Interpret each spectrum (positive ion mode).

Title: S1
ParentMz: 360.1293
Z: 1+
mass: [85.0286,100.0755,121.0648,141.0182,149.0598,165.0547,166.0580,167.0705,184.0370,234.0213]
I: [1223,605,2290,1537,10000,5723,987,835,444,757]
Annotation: Ion C15H22NO9+, likely [M+NH4]+ of C15H18O9; structure open. Confidence 0.77. Observed at 1.8 min.
Peak assignments: 85.0286: C4H5O2+; 121.0648: C8H9O+; 141.0182: C6H5O4+; 149.0598: C9H9O2+; 165.0547: C9H9O3+; 167.0705: C9H11O3+

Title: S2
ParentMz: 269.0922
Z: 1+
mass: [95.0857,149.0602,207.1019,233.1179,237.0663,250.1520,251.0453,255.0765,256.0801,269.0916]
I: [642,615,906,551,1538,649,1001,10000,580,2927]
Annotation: Ion C15H13N2O3+, likely [M+H]+ of C15H12N2O3; structure open. Confidence 0.84. Observed at 3.3 min.
Peak assignments: 149.0602: C9H9O2+; 237.0663: C14H9N2O2+ loss of CH4O; 255.0765: C14H11N2O3+ loss of CH2; 269.0916: C15H13N2O3+ precursor

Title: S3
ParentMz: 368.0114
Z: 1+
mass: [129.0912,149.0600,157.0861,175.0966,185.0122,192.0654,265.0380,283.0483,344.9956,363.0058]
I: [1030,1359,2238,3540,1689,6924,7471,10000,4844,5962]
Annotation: By mass alone: 157.0861 C8H13O3+, 129.0912 C7H13O2+. No formula scored well. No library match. Observed at 1.8 min.

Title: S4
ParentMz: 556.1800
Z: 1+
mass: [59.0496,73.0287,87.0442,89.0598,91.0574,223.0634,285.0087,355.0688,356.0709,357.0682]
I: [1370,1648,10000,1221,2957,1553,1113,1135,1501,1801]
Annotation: By mass alone: 89.0598 C4H9O2+, 87.0442 C4H7O2+, 73.0287 C3H5O2+, 59.0496 C3H7O+. No formula scored well. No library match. Observed at 5.7 min.

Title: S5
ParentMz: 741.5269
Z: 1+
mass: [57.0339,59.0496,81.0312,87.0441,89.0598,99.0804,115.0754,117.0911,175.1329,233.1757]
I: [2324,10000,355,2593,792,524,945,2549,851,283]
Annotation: By mass alone: 117.0911 C6H13O2+, 115.0754 C6H11O2+, 99.0804 C6H11O+, 89.0598 C4H9O2+, 87.0441 C4H7O2+, 59.0496 C3H7O+, 57.0339 C3H5O+. Tentative formulas, best first: C38H78O11P+ (82% of fragment height); C40H73N2O10+ (82% of fragment height); C43H74NaO8+ (86% of fragment height). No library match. Observed at 6.5 min.

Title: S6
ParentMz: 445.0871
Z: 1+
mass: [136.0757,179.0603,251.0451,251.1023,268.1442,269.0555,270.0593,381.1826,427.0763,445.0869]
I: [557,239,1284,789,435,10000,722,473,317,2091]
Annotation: Losses from the precursor: C6H8O6 to 269.0555. Tentative formulas, best first: C20H17N2O10+ (83% of fragment height); C19H22N2NaO5S2+ (94% of fragment height). Under C20H17N2O10+: fragment formulas: 269.0555 C14H9N2O4+, 136.0757 C8H10NO+. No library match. Observed at 2.4 min.

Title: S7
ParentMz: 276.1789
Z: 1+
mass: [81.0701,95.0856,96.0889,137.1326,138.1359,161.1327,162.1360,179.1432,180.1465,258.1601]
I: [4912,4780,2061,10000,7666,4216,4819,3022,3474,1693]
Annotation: By mass alone: 161.1327 C12H17+, 137.1326 C10H17+, 95.0856 C7H11+, 81.0701 C6H9+. No formula scored well. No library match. Observed at 4.0 min.

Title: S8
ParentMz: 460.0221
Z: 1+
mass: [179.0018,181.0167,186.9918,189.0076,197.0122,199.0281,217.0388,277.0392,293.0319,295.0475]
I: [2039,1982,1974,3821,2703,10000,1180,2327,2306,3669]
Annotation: No formula scored well. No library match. Observed at 1.2 min.

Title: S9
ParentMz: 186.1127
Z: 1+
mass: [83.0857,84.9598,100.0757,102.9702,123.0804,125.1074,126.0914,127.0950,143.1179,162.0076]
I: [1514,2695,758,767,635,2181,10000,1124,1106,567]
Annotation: Ion formula probably C9H16NO3+. The call may need more than this one scan. Confidence 0.83. Observed at 4.8 min.
Peak assignments: 83.0857: C6H11+; 100.0757: C5H10NO+ loss of C4H6O2; 123.0804: C8H11O+ loss of CH5NO2; 126.0914: C7H12NO+ loss of C2H4O2

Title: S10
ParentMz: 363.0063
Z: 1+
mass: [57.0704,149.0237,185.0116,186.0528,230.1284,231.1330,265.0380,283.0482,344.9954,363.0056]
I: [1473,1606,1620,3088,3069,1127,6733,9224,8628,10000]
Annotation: Losses from the precursor: H2O to 344.9954. By mass alone: 57.0704 C4H9+. No formula scored well. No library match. Observed at 1.2 min.

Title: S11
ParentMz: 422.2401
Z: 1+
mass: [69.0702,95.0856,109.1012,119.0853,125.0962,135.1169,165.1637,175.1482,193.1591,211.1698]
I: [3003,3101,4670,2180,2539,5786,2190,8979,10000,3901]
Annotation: Ion C19H36NO9+, likely [M+NH4]+ of C19H32O9; structure open. Confidence 0.81. Observed at 1.3 min.
Peak assignments: 69.0702: C5H9+; 95.0856: C7H11+; 109.1012: C8H13+; 119.0853: C9H11+; 125.0962: C8H13O+; 135.1169: C10H15+; 165.1637: C12H21+; 175.1482: C13H19+; 193.1591: C13H21O+; 211.1698: C13H23O2+

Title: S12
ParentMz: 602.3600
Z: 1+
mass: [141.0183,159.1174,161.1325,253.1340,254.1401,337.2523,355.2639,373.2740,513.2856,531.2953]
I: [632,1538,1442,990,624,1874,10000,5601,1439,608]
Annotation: By mass alone: 161.1325 C12H17+, 159.1174 C12H15+. No formula scored well. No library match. Observed at 3.7 min.

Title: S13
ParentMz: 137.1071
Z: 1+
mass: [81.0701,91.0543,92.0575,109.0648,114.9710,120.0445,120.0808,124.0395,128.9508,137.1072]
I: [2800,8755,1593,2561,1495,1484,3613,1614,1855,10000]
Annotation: Ion C8H13N2+, likely [M+H]+ of C8H12N2; structure open. Confidence 0.75. Observed at 1.5 min.
Peak assignments: 81.0701: C6H9+ loss of C2H4N2; 91.0543: C7H7+ loss of CH6N2; 120.0808: C8H10N+ loss of NH3; 137.1072: C8H13N2+ precursor

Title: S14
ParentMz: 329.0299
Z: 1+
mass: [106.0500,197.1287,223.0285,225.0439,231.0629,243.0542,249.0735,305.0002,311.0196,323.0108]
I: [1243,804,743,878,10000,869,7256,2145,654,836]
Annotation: Ion formula probably C11H14NaO8S+. Confidence 0.51. Observed at 1.3 min.
Peak assignments: 225.0439: C7H13O6S+; 231.0629: C11H12NaO4+ loss of H2O4S; 249.0735: C11H14NaO5+ loss of SO3; 311.0196: C11H12NaO7S+ loss of H2O

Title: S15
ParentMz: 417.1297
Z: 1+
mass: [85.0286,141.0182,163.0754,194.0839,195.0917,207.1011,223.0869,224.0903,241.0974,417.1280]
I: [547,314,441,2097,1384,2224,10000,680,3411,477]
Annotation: Ion formula probably C15H26N2NaO8S+. This ion alone may not settle the call. Confidence 0.53. Observed at 2.5 min.
Peak assignments: 85.0286: C4H5O2+; 163.0754: C10H11O2+; 195.0917: C13H11N2+; 207.1011: C12H15O3+; 417.1280: C15H26N2NaO8S+ precursor

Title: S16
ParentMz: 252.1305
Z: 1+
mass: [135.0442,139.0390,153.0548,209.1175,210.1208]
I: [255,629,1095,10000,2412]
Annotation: Ion formula probably C14H19O4+. What was isolated is the M+1 isotope of that ion. Confidence 0.69. Observed at 4.6 min.

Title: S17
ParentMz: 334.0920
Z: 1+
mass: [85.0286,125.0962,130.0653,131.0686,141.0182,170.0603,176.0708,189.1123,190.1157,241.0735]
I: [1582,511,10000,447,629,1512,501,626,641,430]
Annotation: Ion formula probably C16H16NO7+. Confidence 0.63. Observed at 2.3 min.
Peak assignments: 85.0286: C4H5O2+; 130.0653: C9H8N+; 141.0182: C6H5O4+; 170.0603: C11H8NO+; 176.0708: C10H10NO2+

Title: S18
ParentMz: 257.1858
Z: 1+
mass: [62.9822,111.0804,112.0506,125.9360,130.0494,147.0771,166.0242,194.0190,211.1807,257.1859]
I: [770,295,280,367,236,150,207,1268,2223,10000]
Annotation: Ion formula probably C13H25N2O3+. Class: Carboxylic acids and derivatives. Confidence 0.83. Observed at 1.4 min.
Peak assignments: 111.0804: C7H11O+; 130.0494: C5H8NO3+; 147.0771: C5H11N2O3+; 211.1807: C12H23N2O+ loss of CH2O2; 257.1859: C13H25N2O3+ precursor

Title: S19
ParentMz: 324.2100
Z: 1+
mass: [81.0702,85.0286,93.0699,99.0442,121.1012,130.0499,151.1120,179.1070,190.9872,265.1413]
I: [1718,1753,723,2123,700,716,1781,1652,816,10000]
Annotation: By mass alone: 151.1120 C10H15O+, 121.1012 C9H13+, 99.0442 C5H7O2+, 93.0699 C7H9+, 85.0286 C4H5O2+, 81.0702 C6H9+. No formula scored well. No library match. Observed at 3.6 min.

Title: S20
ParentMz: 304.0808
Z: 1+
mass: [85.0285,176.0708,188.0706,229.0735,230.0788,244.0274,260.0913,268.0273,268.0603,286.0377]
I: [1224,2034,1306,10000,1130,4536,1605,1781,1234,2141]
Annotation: Losses from the precursor: 2 H2O to 268.0603, CO2 to 260.0913. By mass alone: 85.0285 C4H5O2+. No formula scored well. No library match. Observed at 1.4 min.

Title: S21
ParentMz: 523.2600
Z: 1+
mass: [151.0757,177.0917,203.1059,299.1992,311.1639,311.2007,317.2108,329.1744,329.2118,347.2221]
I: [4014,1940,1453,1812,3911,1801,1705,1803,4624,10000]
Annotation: Tentative formulas, best first: C31H40O5P+ (100% of fragment height); C33H35N2O4+ (95% of fragment height). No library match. Observed at 3.2 min.

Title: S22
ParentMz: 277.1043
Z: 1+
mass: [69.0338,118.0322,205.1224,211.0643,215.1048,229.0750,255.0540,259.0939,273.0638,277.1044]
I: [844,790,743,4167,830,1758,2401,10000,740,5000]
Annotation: Ion formula probably C13H18NaO5+. Confidence 0.80. Observed at 2.6 min.
Peak assignments: 69.0338: C4H5O+; 215.1048: C12H16NaO2+ loss of CH2O3; 259.0939: C13H16NaO4+ loss of H2O; 277.1044: C13H18NaO5+ precursor

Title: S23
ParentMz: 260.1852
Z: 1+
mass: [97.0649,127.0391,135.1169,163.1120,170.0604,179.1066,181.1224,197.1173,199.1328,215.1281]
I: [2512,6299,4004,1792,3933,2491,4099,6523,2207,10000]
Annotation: Ion formula probably C13H26NO4+. Confidence 0.64. Observed at 3.3 min.
Peak assignments: 97.0649: C6H9O+; 127.0391: C6H7O3+; 135.1169: C10H15+; 163.1120: C11H15O+ loss of C2H11NO3; 179.1066: C11H15O2+ loss of C2H11NO2; 181.1224: C11H17O2+ loss of C2H9NO2; 197.1173: C11H17O3+ loss of C2H9NO; 199.1328: C11H19O3+ loss of C2H7NO; 215.1281: C11H19O4+ loss of C2H7N

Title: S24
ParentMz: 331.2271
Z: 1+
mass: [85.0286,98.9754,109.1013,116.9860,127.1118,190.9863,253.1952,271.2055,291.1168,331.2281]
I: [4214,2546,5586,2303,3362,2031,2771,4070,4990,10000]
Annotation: Ion C21H31O3+, likely [M+H]+ of C21H30O3; structure open. Confidence 0.84. Observed at 3.1 min.
Peak assignments: 85.0286: C4H5O2+; 109.1013: C8H13+; 127.1118: C8H15O+; 253.1952: C19H25+ loss of C2H6O3; 271.2055: C19H27O+ loss of C2H4O2; 331.2281: C21H31O3+ precursor

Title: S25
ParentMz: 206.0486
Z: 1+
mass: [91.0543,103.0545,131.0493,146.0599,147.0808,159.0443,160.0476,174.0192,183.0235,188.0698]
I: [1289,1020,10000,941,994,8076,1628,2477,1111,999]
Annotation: By mass alone: 103.0545 C8H7+, 91.0543 C7H7+. No formula scored well. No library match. Observed at 2.0 min.

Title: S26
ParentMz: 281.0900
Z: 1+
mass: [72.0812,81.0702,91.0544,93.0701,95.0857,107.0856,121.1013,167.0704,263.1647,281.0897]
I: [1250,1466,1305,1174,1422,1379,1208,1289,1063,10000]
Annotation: By mass alone: 107.0856 C8H11+, 95.0857 C7H11+, 93.0701 C7H9+, 91.0544 C7H7+, 81.0702 C6H9+, 72.0812 C4H10N+. Commonly read as 91.0544 (benzyl or tropylium), though other structures fit. Tentative formulas, best first: C9H18N2O6P+ (82% of fragment height). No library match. Observed at 3.2 min.

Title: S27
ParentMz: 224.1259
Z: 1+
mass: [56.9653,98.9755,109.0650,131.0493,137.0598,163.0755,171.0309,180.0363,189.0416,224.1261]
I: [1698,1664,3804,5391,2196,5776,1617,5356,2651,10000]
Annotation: Ion formula probably C10H19NNaO3+. This ion alone may not settle the call. Much of the strong signal is not assigned to this ion. Observed at 2.2 min.

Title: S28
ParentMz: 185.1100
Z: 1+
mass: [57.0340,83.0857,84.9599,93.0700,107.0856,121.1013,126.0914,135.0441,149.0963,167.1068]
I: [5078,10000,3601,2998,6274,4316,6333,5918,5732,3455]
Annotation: By mass alone: 121.1013 C9H13+, 107.0856 C8H11+, 93.0700 C7H9+, 83.0857 C6H11+. No formula scored well. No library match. Observed at 2.1 min.

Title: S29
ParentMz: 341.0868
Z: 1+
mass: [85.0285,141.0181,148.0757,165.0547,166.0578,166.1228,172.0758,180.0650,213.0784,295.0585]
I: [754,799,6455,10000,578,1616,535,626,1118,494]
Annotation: Ion formula probably C15H17O9+. Confidence 0.53. Observed at 1.9 min.
Peak assignments: 85.0285: C4H5O2+; 141.0181: C6H5O4+; 165.0547: C9H9O3+

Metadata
Source: Homo sapiens
Acquired on: Q Exactive
Preparation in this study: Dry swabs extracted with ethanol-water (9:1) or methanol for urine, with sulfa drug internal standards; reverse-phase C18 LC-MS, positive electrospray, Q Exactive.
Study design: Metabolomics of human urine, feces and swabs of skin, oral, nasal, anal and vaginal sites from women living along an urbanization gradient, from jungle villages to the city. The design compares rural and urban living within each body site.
Clinical group: healthy
Extract: methanol
Material: urine
Method: C18 positive ESI, Q Exactive
Project: Amerindians UrbanizationGradient
Repository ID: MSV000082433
